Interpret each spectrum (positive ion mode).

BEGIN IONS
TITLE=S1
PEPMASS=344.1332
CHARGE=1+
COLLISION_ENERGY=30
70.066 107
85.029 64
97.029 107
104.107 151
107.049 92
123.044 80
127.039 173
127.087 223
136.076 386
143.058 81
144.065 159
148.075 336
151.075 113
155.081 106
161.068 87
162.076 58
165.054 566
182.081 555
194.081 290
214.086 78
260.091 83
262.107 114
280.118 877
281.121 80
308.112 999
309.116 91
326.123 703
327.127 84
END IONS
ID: Likely N-Fructosyl tyrosine, O=C(O)C(Cc1ccc(O)cc1)NCC1(O)OC(CO)C(O)C1O or a close isomer (C15H21NO8, [M+H]+). Likely class: Carboxylic acids and derivatives. Estimated probability 0.80. Observed at 2.1 min.
Fragment ions: 308.112 = C15H18NO6+ (loss of 2 H2O); 280.118 = C14H18NO5+ (loss of CH2O2 + H2O); 262.107 = C14H16NO4+ (loss of CH6O4); 214.086 = C13H12NO2+; 194.081 = C10H12NO3+; 182.081 = C9H12NO3+; 165.054 = C9H9O3+; 162.076 = C6H12NO4+; 151.075 = C9H11O2+; 148.075 = C9H10NO+; 144.065 = C6H10NO3+; 136.076 = C8H10NO+; 127.039 = C6H7O3+; 123.044 = C7H7O2+; 107.049 = C7H7O+; 104.107 = C5H14NO+; 97.029 = C5H5O2+; 85.029 = C4H5O2+; 70.066 = C4H8N+
Structure candidates for C15H21NO8 [M+H]+, most likely first: N-(1-deoxy-fructopyranos-1-yl)-tyrosine betaine, O=C(O)C(Cc1ccc(O)cc1)NCC1(O)OCC(O)C(O)C1O 18%; N-Fructosyl tyrosine, O=C(O)C(Cc1ccc(O)cc1)NCC1(O)OC(CO)C(O)C1O 17%; O=C(O)C(Cc1ccc(O)cc1)NCC(=O)C(O)C(O)C(O)CO 3%; none of these 62%

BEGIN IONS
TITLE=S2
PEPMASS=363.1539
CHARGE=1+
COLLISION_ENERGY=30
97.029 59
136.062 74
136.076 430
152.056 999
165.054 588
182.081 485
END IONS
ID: [2M+H]+ of C9H11NO3, probably Tyrosine, NC(Cc1ccc(O)cc1)C(=O)O. Another ion of the same compound would help confirm this. Estimated probability 0.76. Observed at 2.1 min.
Fragment ions: 182.081 = C9H12NO3+; 165.054 = C9H9O3+; 152.056 = C4H10NO5+; 136.076 = C8H10NO+ tyrosine immonium; 97.029 = C5H5O2+

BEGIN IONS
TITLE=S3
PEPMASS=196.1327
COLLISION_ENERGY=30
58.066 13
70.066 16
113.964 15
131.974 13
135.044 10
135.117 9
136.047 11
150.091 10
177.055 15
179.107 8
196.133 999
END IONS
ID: The ion is C11H18NO2+. Observed at 2.1 min.

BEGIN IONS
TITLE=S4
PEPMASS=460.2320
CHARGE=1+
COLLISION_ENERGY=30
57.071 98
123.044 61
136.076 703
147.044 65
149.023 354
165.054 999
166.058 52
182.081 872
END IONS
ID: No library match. Ranked ion formulas (unconfirmed): C25H34NO7+ 0.90. Assuming C25H34NO7+: main product ions: 182.081 C9H12NO3+, 165.054 C9H9O3+, 149.023 C8H5O3+, 147.044 C9H7O2+, 136.076 C8H10NO+, 123.044 C7H7O2+, 57.071 C4H9+. Observed at 2.1 min.

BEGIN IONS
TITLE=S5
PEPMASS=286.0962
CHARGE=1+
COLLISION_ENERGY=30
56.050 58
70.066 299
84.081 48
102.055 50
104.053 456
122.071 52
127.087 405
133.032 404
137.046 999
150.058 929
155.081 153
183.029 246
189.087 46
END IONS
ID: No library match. Ranked ion formulas (unconfirmed): C10H16N5O3S+ 0.58. If right, neutral C10H15N5O3S, [M+H]+. Assuming C10H16N5O3S+: fragment formulas: 155.081 C7H11N2O2+, 150.058 C5H12NO2S+, 137.046 C5H5N4O+, 133.032 C5H9O2S+, 127.087 C6H11N2O+, 122.071 C6H8N3+, 104.053 C4H10NS+, 102.055 C4H8NO2+, 84.081 C5H10N+, 70.066 C4H8N+, 56.050 C3H6N+. Observed at 2.1 min.

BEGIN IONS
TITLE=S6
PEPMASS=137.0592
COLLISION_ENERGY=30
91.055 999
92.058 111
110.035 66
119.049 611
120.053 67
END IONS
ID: Likely formula C8H8O2 ([M+H]+, ion C8H9O2+). Estimated probability 0.80. The spectrum may be mixed. Observed at 2.1 min.
Fragment ions: 119.049 = C8H7O+ (loss of H2O); 91.055 = C7H7+ (loss of CH2O2)
Structure candidates for C8H8O2 [M+H]+, most likely first: 3,4-Dihydroxystyrene, C=Cc1ccc(O)c(O)c1 16%; 2-hydroxy-3-methylcyclohepta-2,4,6-trien-1-one, Cc1ccccc(=O)c1O 4%; 2'-Hydroxyacetophenone, CC(=O)c1ccccc1O 3%; Phenylacetic acid, O=C(O)Cc1ccccc1 3%; none of these 74%

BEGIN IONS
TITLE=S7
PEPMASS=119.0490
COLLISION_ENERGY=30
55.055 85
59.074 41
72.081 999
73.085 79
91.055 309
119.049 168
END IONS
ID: Tentative composition C8H7O+. Observed at 2.1 min.

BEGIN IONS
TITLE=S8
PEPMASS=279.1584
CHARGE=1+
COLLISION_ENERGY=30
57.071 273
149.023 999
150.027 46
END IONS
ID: [M+H]+ of C16H22O4; a weak lead is Dibutyl phthalate, CCCCOC(=O)c1ccccc1C(=O)OCCCC or something close to it. Likely class: Benzene and substituted derivatives. Estimated probability 0.55. Observed at 2.1 min.
Fragment ions: 149.023 = C8H5O3+; 57.071 = C4H9+
Structure candidates for C16H22O4 [M+H]+, most likely first: Dibutyl phthalate, CCCCOC(=O)c1ccccc1C(=O)OCCCC 55%; Diisobutyl phthalate, CC(C)COC(=O)c1ccccc1C(=O)OCC(C)C 11%; none of these 34%

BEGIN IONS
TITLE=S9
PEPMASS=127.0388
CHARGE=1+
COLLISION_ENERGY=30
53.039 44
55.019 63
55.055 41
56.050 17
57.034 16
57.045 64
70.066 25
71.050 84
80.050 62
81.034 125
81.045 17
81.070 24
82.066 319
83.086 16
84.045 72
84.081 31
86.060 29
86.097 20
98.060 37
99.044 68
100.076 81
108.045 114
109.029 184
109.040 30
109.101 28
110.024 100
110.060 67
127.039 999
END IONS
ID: The ion is C6H7O3+. Observed at 2.1 min.

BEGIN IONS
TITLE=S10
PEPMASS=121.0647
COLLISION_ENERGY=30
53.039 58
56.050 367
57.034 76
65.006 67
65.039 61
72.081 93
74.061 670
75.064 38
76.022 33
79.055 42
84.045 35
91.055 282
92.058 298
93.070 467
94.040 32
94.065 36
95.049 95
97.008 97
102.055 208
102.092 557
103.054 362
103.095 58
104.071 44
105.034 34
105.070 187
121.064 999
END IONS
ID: Tentative composition C8H9O+. The call may need more than this one scan. Observed at 2.1 min.

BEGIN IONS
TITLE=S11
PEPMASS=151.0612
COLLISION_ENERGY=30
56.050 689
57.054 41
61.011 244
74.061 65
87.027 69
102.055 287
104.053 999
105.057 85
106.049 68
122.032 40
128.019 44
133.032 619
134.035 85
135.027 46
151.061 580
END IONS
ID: Tentative composition C6H7N4O+. Some main peaks are unassigned, so the spectrum may be mixed. Observed at 2.2 min.

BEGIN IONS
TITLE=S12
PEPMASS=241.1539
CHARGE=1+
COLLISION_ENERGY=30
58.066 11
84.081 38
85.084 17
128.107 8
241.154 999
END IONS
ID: Tentative composition C12H21N2O3+. Estimated probability 0.84. Observed at 2.1 min.
Fragment ions: 241.154 = precursor; 128.107 = C7H14NO+; 84.081 = C5H10N+; 58.066 = C3H8N+

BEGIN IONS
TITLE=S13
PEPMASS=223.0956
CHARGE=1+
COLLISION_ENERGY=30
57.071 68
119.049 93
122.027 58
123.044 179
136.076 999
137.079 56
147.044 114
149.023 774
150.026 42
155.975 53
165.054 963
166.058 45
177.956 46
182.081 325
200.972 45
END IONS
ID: Likely formula C12H14O4 ([M+H]+, ion C12H15O4+). Estimated probability 0.99. Observed at 2.2 min.
Fragment ions: 165.054 = C9H9O3+ (loss of C3H6O); 149.023 = C8H5O3+ (loss of C4H10O); 147.044 = C9H7O2+ (loss of C3H8O2); 123.044 = C7H7O2+; 119.049 = C8H7O+; 57.071 = C4H9+

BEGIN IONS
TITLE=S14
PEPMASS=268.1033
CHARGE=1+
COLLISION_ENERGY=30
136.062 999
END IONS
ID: [M+H]+ of C10H13N5O4; a weak lead is Adenosine, Nc1ncnc2c1ncn2C1OC(CO)C(O)C1O or something close to it. Estimated probability 0.62. Observed at 2.1 min.
Fragment ions: 136.062 = C5H6N5+
Structure candidates for C10H13N5O4 [M+H]+, most likely first: Adenosine, Nc1ncnc2c1ncn2C1OC(CO)C(O)C1O 28%; none of these 72%

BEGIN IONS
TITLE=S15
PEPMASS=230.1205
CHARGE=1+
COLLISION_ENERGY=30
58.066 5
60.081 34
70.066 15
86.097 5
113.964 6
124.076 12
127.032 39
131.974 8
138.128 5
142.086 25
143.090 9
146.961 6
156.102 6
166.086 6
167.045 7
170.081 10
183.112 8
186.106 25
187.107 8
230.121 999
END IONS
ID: Tentative composition C11H18NO4+. The selected precursor is its M+2 isotope peak. Estimated probability 0.53. Observed at 2.1 min.

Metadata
Sample origin: Mus musculus
Mass spectrometer: Thermo Q Exactive Orbitrap
Run details: treatment: unilateral ischemia-reperfusion (UIR); method: positive mode; time: day 21 after surgery; material: kidney; strain: C57BL/6; surgery: UIR
Dataset: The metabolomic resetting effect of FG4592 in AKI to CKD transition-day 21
